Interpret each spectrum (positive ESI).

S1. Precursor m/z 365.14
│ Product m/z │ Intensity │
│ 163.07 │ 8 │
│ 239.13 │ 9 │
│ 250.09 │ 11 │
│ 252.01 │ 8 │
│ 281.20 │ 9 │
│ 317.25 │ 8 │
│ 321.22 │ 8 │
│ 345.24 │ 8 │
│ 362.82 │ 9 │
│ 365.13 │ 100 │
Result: Ion formula C20H22NaO5+; adduct and structure open. Another ion of the same compound would help confirm this. Retention 52 s.

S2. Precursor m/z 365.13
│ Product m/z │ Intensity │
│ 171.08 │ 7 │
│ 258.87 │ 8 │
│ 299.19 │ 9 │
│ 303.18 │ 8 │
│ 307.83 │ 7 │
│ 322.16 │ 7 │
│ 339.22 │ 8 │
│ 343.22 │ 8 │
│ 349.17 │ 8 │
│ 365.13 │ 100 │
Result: Ion formula probably C20H22NaO5+. Another ion of the same compound would help confirm this. Retention 149 s.

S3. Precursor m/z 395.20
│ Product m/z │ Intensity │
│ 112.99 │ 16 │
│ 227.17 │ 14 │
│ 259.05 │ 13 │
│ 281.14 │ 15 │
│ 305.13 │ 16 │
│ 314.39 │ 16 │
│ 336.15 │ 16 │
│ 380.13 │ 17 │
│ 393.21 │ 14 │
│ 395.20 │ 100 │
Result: Ion formula probably C19H32NaO7+. Another ion of the same compound would help confirm this. Retention 217 s.

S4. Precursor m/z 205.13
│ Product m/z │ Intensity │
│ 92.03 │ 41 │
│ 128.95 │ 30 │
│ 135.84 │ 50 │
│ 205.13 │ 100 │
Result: Ion formula C10H18N2NaO+; adduct and structure open. Another ion of the same compound would help confirm this. Retention 230 s.

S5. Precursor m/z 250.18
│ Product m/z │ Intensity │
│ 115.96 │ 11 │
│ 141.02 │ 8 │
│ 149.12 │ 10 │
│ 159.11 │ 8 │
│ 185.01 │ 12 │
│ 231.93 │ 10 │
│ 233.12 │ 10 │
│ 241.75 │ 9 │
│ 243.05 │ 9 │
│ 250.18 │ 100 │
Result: Ion formula probably C13H25NNaO2+. Another ion of the same compound would help confirm this. Retention 293 s.

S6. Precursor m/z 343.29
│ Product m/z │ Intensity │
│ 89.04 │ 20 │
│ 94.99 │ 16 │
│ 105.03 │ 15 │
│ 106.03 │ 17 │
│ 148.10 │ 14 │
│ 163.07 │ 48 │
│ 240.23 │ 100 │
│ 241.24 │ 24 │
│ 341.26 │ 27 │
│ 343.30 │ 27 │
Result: Ion formula probably C19H39N2O3+. Retention 301 s.

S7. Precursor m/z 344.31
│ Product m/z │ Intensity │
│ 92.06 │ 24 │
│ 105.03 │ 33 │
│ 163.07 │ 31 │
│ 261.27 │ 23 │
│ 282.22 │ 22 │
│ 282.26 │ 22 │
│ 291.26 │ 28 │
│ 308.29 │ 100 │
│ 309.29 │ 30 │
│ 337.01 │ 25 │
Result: Ion formula probably C20H42NO3+. A better scan would help confirm this. Retention 341 s.

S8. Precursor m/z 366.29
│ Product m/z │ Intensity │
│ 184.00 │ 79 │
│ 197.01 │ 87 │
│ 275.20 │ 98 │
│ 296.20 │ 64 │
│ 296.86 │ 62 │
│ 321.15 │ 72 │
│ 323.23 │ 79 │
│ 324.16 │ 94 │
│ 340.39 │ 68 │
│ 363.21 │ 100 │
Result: Ion formula probably C20H41NNaO3+. Another ion of the same compound would help confirm this. Retention 344 s.

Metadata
Organism or sample type: Homo sapiens
MS platform: maXis
Sample metadata: material: skin swab; clinical group: healthy; method: electrospray ionization (positive), C18 reverse phase, maXis Impact; extract: ethanol-water (1:1)
Title: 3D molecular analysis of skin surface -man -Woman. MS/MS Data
